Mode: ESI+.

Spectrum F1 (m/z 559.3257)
79.055 / 15 = C6H7+ | 91.055 / 27 = C7H7+ | 93.070 / 52 = C7H9+ | 95.086 / 14 = C7H11+ | 105.070 / 27 = C8H9+ | 107.086 / 37 = C8H11+ | 119.049 / 40 = C8H7O+ | 121.065 / 14 = C8H9O+ | 121.101 / 78 = C9H13+ | 131.086 / 40 = C10H11+ | 149.096 / 57 = C10H13O+ | 159.081 / 22 = C11H11O+ | 177.091 / 100 = C11H13O2+ | 177.127 / 14
Call: Ion formula probably C32H47O8+. Another ion of the same compound would help confirm this. Confidence 0.51. RT 688 s.

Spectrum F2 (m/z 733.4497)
93.071 / 3 | 95.087 / 3 | 107.086 / 3 | 253.141 / 9 = C12H22NaO4+ | 349.236 / 3 | 367.246 / 100 = C19H36NaO5+ | 405.143 / 8 | 433.213 / 3 | 457.295 / 3 | 459.303 / 10 | 475.300 / 11 | 476.305 / 11 | 477.316 / 34 | 717.453 / 14
Call: Likely formula C39H66O11 ([M+Na]+, ion C39H66NaO11+). A better scan would help confirm this. Confidence 0.84. RT 706 s.

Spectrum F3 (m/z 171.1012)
79.055 / 24 = C6H7+ (C3H8O3 lost) | 81.070 / 22 = C6H9+ (C3H6O3 lost) | 83.086 / 50 = C6H11+ (C3H4O3 lost) | 89.072 / 21 | 93.070 / 26 = C7H9+ (C2H6O3 lost) | 97.065 / 24 = C6H9O+ (C3H6O2 lost) | 97.102 / 38 = C7H13+ (C2H2O3 lost) | 107.086 / 29 = C8H11+ (CH2O2 + H2O lost) | 111.081 / 36 = C7H11O+ (C2H4O2 lost) | 128.062 / 33 | 129.070 / 31 | 143.086 / 100 | 156.094 / 52 | 171.100 / 26 = C9H15O3+ precursor
Call: Likely formula C9H14O3 ([M+H]+, ion C9H15O3+). A better scan would help confirm this. Confidence 0.86. RT 703 s.

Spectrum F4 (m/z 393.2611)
81.070 / 33 = C6H9+ | 93.070 / 16 = C7H9+ | 95.086 / 30 = C7H11+ | 105.070 / 18 = C8H9+ | 107.086 / 21 = C8H11+ | 109.102 / 19 = C8H13+ | 121.101 / 19 = C9H13+ | 200.071 / 100 | 209.115 / 38 = C10H18NaO3+ (C11H20O2 lost) | 214.123 / 29 | 242.118 / 40 | 349.235 / 49 = C19H34NaO4+ (C2H4O lost) | 363.214 / 16 | 377.266 / 14
Call: Likely formula C21H38O5 ([M+Na]+, ion C21H38NaO5+). A better scan would help confirm this. Confidence 0.71. RT 712 s.

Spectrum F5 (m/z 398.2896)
79.055 / 24 = C6H7+ | 81.071 / 55 = C6H9+ | 83.086 / 24 = C6H11+ | 93.070 / 28 = C7H9+ | 95.086 / 55 = C7H11+ | 97.102 / 36 = C7H13+ | 100.040 / 18 | 105.070 / 82 = C8H9+ | 107.086 / 25 = C8H11+ | 109.102 / 83 = C8H13+ | 119.086 / 48 = C9H11+ | 125.096 / 30 = C8H13O+ | 363.273 / 100 | 381.282 / 20
Call: Ion formula probably C22H40NO5+. A better scan would help confirm this. Confidence 0.84. RT 716 s.

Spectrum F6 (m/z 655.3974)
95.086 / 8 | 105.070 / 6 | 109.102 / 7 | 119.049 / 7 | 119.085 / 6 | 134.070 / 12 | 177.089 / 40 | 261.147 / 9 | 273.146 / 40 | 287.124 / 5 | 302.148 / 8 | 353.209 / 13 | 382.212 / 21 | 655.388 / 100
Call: Small ions: 119.085 C9H11+, 109.102 C8H13+, 105.070 C8H9+, 95.086 C7H11+. Formula: undetermined. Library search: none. RT 735 s.

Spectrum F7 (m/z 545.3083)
79.055 / 15 = C6H7+ | 81.070 / 16 = C6H9+ | 83.050 / 15 = C5H7O+ | 91.055 / 22 = C7H7+ | 93.070 / 47 = C7H9+ | 105.070 / 32 = C8H9+ | 107.086 / 37 = C8H11+ | 121.101 / 75 = C9H13+ | 131.086 / 37 = C10H11+ | 149.096 / 50 = C10H13O+ | 159.080 / 21 = C11H11O+ | 163.112 / 15 = C11H15O+ | 177.091 / 100 = C11H13O2+ | 195.101 / 15 = C11H15O3+
Call: Ion formula probably C31H45O8+. Confidence 0.65. RT 699 s.

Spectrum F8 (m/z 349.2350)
79.055 / 35 = C6H7+ | 81.071 / 82 = C6H9+ | 83.086 / 29 = C6H11+ | 93.070 / 54 = C7H9+ | 95.086 / 68 = C7H11+ | 107.086 / 51 = C8H11+ | 109.102 / 45 = C8H13+ | 119.086 / 25 = C9H11+ | 121.101 / 66 = C9H13+ | 135.117 / 41 = C10H15+ | 136.053 / 100 = C8H8O2+• | 137.056 / 44 | 333.279 / 92 | 334.282 / 41
Call: Ion formula probably C19H34NaO4+. Another ion of the same compound would help confirm this. Confidence 0.65. RT 730 s.

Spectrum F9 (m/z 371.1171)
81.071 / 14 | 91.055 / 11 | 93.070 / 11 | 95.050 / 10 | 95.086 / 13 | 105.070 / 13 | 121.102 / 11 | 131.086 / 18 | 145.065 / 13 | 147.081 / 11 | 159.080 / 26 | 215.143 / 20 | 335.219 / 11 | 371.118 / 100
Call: Ion formula probably C22H21NaO2P+. Another ion of the same compound would help confirm this. RT 728 s.

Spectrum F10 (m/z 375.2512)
79.055 / 24 = C6H7+ | 81.071 / 46 = C6H9+ | 93.071 / 35 = C7H9+ | 95.086 / 43 = C7H11+ | 105.070 / 19 = C8H9+ | 107.086 / 28 = C8H11+ | 109.102 / 36 = C8H13+ | 121.102 / 24 = C9H13+ | 248.164 / 26 | 289.250 / 71 = C18H34NaO+ (C3H2O3 lost) | 317.209 / 100 = C18H30NaO3+ (C3H6O lost) | 319.224 / 20 = C18H32NaO3+ (C3H4O lost) | 331.225 / 19 = C19H32NaO3+ (C2H4O lost) | 359.256 / 87
Call: Ion formula probably C21H36NaO4+. Confidence 0.63. RT 739 s.

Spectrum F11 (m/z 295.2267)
79.055 / 33 = C6H7+ | 81.071 / 86 = C6H9+ | 83.086 / 35 = C6H11+ | 93.070 / 44 = C7H9+ | 95.086 / 93 = C7H11+ | 97.102 / 34 = C7H13+ (C11H18O3 lost) | 107.086 / 41 = C8H11+ (C10H20O3 lost) | 109.102 / 54 = C8H13+ (C10H18O3 lost) | 113.096 / 29 = C7H13O+ (C11H18O2 lost) | 121.101 / 42 = C9H13+ (C9H18O3 lost) | 133.101 / 28 = C10H13+ (C8H18O3 lost) | 135.117 / 33 = C10H15+ (C8H16O3 lost) | 261.221 / 31 | 279.232 / 100
Call: Ion formula C18H31O3+; adduct and structure open. Confidence 1.00. RT 689 s.

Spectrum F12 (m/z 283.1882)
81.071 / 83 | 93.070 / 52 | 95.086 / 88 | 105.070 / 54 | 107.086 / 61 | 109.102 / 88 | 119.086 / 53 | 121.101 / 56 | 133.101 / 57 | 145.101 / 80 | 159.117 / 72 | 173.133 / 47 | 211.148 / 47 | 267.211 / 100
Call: Small ions: 81.071 C6H9+. Formula: undetermined. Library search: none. RT 732 s.

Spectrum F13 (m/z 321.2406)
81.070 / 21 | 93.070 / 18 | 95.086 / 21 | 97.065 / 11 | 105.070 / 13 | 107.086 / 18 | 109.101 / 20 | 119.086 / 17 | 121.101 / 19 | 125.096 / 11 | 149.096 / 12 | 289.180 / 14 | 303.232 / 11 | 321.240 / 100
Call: Precursor loses H2O to 303.232. Small ions: 125.096 C8H13O+, 121.101 C9H13+, 119.086 C9H11+, 109.101 C8H13+, 107.086 C8H11+, 105.070 C8H9+, 97.065 C6H9O+, 95.086 C7H11+, 93.070 C7H9+, 81.070 C6H9+. Formula: undetermined. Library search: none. RT 713 s.

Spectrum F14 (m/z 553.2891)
81.070 / 21 = C6H9+ | 93.070 / 17 = C7H9+ | 97.076 / 21 = C5H9N2+ | 107.086 / 16 = C8H11+ | 119.086 / 17 = C9H11+ | 122.060 / 32 = C7H8NO+ | 139.087 / 67 = C7H11N2O+ | 140.071 / 21 = C7H10NO2+ | 164.070 / 32 = C9H10NO2+ | 181.097 / 18 = C9H13N2O2+ | 183.077 / 47 = C8H11N2O3+ | 366.157 / 18 = C21H22N2O4+• | 535.280 / 60 = C31H39N2O6+ (H2O lost) | 553.290 / 100 = C31H41N2O7+ precursor
Call: Ion formula probably C31H41N2O7+. Confidence 0.88. RT 686 s.

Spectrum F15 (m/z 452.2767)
81.071 / 47 = C6H9+ | 83.061 / 44 | 83.086 / 30 = C6H11+ | 93.070 / 31 = C7H9+ | 95.086 / 65 = C7H11+ | 105.070 / 55 = C8H9+ | 106.074 / 24 | 107.086 / 36 = C8H11+ | 109.102 / 44 = C8H13+ | 121.102 / 32 = C9H13+ | 127.073 / 59 | 210.186 / 25 = C13H24NO+ | 312.261 / 100 | 421.256 / 24
Call: Ion formula probably C21H43NO7P+. Class: Glycerophospholipids. A better scan would help confirm this. Confidence 0.88. RT 709 s.

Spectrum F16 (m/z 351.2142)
79.055 / 12 = C6H7+ | 81.070 / 20 = C6H9+ | 93.070 / 13 = C7H9+ | 95.086 / 21 = C7H11+ | 105.070 / 11 = C8H9+ | 107.086 / 15 = C8H11+ | 109.102 / 13 = C8H13+ | 119.086 / 11 = C9H11+ | 121.101 / 14 = C9H13+ | 133.101 / 11 = C10H13+ | 235.060 / 55 | 235.131 / 18 = C12H20NaO3+ (C6H12O2 lost) | 281.065 / 13 | 351.214 / 100 = C18H32NaO5+ precursor
Call: Likely formula C18H32O5 ([M+Na]+, ion C18H32NaO5+). A better scan would help confirm this. Confidence 0.77. RT 687 s.

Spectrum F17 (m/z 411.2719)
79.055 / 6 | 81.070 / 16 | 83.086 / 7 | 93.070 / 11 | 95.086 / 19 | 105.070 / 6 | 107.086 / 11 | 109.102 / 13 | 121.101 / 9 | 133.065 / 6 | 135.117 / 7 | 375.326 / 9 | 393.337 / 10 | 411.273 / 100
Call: Small ions: 135.117 C10H15+, 121.101 C9H13+, 109.102 C8H13+, 107.086 C8H11+, 105.070 C8H9+, 95.086 C7H11+, 93.070 C7H9+, 83.086 C6H11+, 81.070 C6H9+, 79.055 C6H7+. Tentative formulas, best first: C21H40NaO6+, score 0.10. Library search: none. RT 691 s.

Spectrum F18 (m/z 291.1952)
79.055 / 9 = C6H7+ | 81.070 / 12 = C6H9+ | 93.070 / 18 = C7H9+ (C11H18O3 lost) | 95.086 / 9 = C7H11+ (C11H16O3 lost) | 107.086 / 12 = C8H11+ (C10H16O3 lost) | 119.086 / 7 = C9H11+ (C9H16O3 lost) | 121.101 / 11 = C9H13+ (C9H14O3 lost) | 133.101 / 7 = C10H13+ (C8H14O3 lost) | 135.117 / 11 = C10H15+ (C8H12O3 lost) | 147.117 / 7 = C11H15+ (C7H12O3 lost) | 149.133 / 8 = C11H17+ (C7H10O3 lost) | 233.154 / 10 = C15H21O2+ (C3H6O lost) | 249.185 / 100 = C16H25O2+ (C2H2O lost) | 291.194 / 57 = C18H27O3+ precursor
Call: Ion formula probably C18H27O3+. A better scan would help confirm this. Confidence 0.90. RT 711 s.

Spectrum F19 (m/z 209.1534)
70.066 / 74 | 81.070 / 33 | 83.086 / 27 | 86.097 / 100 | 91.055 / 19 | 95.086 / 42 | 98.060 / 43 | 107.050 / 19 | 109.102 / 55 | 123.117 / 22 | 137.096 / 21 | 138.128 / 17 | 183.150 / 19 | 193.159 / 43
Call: Small ions: 138.128 C9H16N+, 137.096 C9H13O+, 123.117 C9H15+, 109.102 C8H13+, 107.050 C7H7O+, 95.086 C7H11+, 91.055 C7H7+, 86.097 C5H12N+, 83.086 C6H11+, 81.070 C6H9+. Formula: undetermined. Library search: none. RT 697 s.

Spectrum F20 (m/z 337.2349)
79.055 / 22 = C6H7+ | 81.070 / 63 = C6H9+ | 83.086 / 37 = C6H11+ | 93.070 / 41 = C7H9+ | 95.086 / 65 = C7H11+ | 97.102 / 26 = C7H13+ | 107.086 / 34 = C8H11+ | 109.101 / 43 = C8H13+ | 119.049 / 100 = C8H7O+ | 119.086 / 22 = C9H11+ | 121.101 / 42 = C9H13+ | 123.117 / 23 = C9H15+ | 135.117 / 23 = C10H15+ | 311.139 / 39
Call: Ion formula probably C18H34NaO4+. The call may need more than this one scan. Confidence 0.64. RT 722 s.

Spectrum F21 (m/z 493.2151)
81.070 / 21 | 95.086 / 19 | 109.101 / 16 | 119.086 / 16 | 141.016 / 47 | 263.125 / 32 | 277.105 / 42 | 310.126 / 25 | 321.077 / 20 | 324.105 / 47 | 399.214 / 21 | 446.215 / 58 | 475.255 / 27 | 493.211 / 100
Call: Small ions: 119.086 C9H11+, 109.101 C8H13+, 95.086 C7H11+, 81.070 C6H9+. Formula: undetermined. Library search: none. RT 720 s.

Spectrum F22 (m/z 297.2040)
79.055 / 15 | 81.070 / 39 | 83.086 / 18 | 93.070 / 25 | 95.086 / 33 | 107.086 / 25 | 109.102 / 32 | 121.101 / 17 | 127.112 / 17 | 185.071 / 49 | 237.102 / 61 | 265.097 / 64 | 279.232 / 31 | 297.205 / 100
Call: Small ions: 127.112 C8H15O+, 95.086 C7H11+, 93.070 C7H9+, 83.086 C6H11+, 81.070 C6H9+, 79.055 C6H7+. Formula: undetermined. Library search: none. RT 695 s.

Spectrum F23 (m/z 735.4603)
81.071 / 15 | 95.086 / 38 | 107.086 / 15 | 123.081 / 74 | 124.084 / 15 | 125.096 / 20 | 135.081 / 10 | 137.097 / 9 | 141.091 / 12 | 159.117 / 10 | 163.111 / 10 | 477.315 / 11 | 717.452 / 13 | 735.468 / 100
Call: Precursor loses H2O to 717.452. Tentative formulas, best first: C48H63O6+, score 0.59. Top candidate: [M+H]+ of C48H62O6. Under C48H63O6+: fragments: 717.452 C48H61O5+, 477.315 C35H41O+, 163.111 C11H15O+, 159.117 C12H15+, 141.091 C8H13O2+, 137.097 C9H13O+, 135.081 C9H11O+, 125.096 C8H13O+, 123.081 C8H11O+, 107.086 C8H11+, 95.086 C7H11+, 81.071 C6H9+. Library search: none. RT 732 s.

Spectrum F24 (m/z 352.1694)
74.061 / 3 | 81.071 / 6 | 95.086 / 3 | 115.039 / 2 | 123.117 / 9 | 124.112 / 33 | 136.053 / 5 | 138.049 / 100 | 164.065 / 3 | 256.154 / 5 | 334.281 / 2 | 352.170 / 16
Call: Small ions: 124.112 C8H14N+, 123.117 C9H15+, 81.071 C6H9+. Tentative formulas, best first: C17H26N3O3S+, score 0.15. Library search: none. RT 729 s.

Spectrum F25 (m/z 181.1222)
81.070 / 12 = C6H9+ (C5H8O2 lost) | 83.050 / 15 = C5H7O+ (C6H10O lost) | 93.070 / 22 = C7H9+ (C4H8O2 lost) | 95.086 / 18 = C7H11+ (C4H6O2 lost) | 107.086 / 39 = C8H11+ (C3H6O2 lost) | 111.044 / 100 = C6H7O2+ (C5H10 lost) | 116.972 / 39 | 121.101 / 17 = C9H13+ (C2H4O2 lost) | 125.060 / 34 = C7H9O2+ (C4H8 lost) | 135.081 / 24 = C9H11O+ (C2H6O lost) | 135.117 / 23 = C10H15+ (CH2O2 lost) | 145.101 / 20 = C11H13+ (2 H2O lost) | 163.112 / 18 = C11H15O+ (H2O lost) | 181.122 / 44 = C11H17O2+ precursor
Call: Likely formula C11H16O2 ([M+H]+, ion C11H17O2+). Confidence 0.73. RT 691 s.

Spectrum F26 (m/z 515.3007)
79.055 / 29 = C6H7+ | 81.071 / 30 = C6H9+ | 91.055 / 30 = C7H7+ | 93.070 / 66 = C7H9+ | 95.086 / 24 = C7H11+ | 97.065 / 22 = C6H9O+ | 105.070 / 39 = C8H9+ | 107.086 / 55 = C8H11+ | 119.086 / 29 = C9H11+ | 121.101 / 97 = C9H13+ | 131.086 / 44 = C10H11+ | 149.096 / 57 = C10H13O+ | 159.081 / 28 = C11H11O+ | 177.091 / 100 = C11H13O2+
Call: Likely formula C30H42O7 ([M+H]+, ion C30H43O7+). Confidence 0.71. RT 708 s.

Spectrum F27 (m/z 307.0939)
79.055 / 16 = C6H7+ | 81.071 / 27 = C6H9+ | 93.070 / 18 = C7H9+ | 95.050 / 16 = C6H7O+ | 95.086 / 35 = C7H11+ | 105.034 / 65 = C7H5O+ | 107.086 / 16 = C8H11+ | 109.102 / 19 | 121.101 / 15 = C9H13+ (C8H3NaO4 lost) | 163.075 / 98 = C10H11O2+ (C7H5NaO2 lost) | 179.107 / 35 | 257.190 / 23 | 275.201 / 61 | 307.094 / 100 = C17H16NaO4+ precursor
Call: Ion formula probably C17H16NaO4+. A better scan would help confirm this. Confidence 0.86. RT 728 s.
Candidates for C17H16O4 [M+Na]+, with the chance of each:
CC(COC(=O)c1ccccc1)OC(=O)c1ccccc1: 8%
(7-methyl-3,4-dihydro-2H-1,5-benzodioxepin-3-yl) benzoate, Cc1ccc2c(c1)OCC(OC(=O)c1ccccc1)CO2: 5%
something else: 87%

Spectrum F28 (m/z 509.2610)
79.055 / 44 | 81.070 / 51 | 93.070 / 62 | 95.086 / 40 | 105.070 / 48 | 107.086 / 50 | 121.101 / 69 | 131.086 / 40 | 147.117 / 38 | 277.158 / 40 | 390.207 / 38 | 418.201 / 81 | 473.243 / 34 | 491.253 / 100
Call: Small ions: 147.117 C11H15+, 131.086 C10H11+, 121.101 C9H13+, 107.086 C8H11+, 105.070 C8H9+, 95.086 C7H11+, 93.070 C7H9+, 81.070 C6H9+, 79.055 C6H7+. Formula: undetermined. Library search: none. RT 715 s.

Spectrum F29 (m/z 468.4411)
71.086 / 2 = C5H11+ | 81.070 / 6 = C6H9+ | 83.086 / 2 = C6H11+ | 84.081 / 7 = C5H10N+ | 85.065 / 9 = C5H9O+ | 95.086 / 3 = C7H11+ | 102.092 / 27 = C5H12NO+ | 109.101 / 2 | 123.117 / 4 = C9H15+ | 311.294 / 52 = C20H39O2+ (C9H19NO lost) | 313.293 / 2 | 328.321 / 6 = C20H42NO2+ (C9H16O lost) | 368.352 / 52 = C23H46NO2+ (C6H12O lost) | 468.441 / 100 = C29H58NO3+ precursor
Call: [M+H]+ of C29H57NO3; probably CCCCCCCCCCCCCCCCCC(=O)OCCN1C(C)(C)CC(O)CC1(C)C or a near isomer. Confidence 0.70. RT 704 s.
Candidates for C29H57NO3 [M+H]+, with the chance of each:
CCCCCCCCCCCCCCCCCC(=O)OCCN1C(C)(C)CC(O)CC1(C)C: 70%
something else: 30%

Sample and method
Source given for the study: Streptomyces
MS platform: Q Exactive
Run details: extract: methanol
Project: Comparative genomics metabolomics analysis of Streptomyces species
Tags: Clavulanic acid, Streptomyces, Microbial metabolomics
